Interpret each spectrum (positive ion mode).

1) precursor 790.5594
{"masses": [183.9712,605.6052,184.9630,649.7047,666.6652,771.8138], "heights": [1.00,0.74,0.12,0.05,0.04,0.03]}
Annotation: The ion is C42H81NO10P+. This scan alone may not settle the call. Observed at 63.2 min.

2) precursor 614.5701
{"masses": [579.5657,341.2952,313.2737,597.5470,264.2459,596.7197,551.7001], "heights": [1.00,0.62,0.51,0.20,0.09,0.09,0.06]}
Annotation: Ion formula probably C37H76NO5+. Observed at 63.3 min.

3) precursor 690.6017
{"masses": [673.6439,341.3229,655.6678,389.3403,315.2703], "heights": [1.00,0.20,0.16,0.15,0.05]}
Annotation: Reads as inorganic or metal-containing ion. Observed at 63.3 min.

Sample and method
Organism: Homo sapiens
Instrument: LTQ Orbitrap Velos
Run details: material: Calu-3 2B4 cells; time: 18 hours; method: lipidomics, positive mode; treatment: MERS-CoV delta16 mutant infection
Title: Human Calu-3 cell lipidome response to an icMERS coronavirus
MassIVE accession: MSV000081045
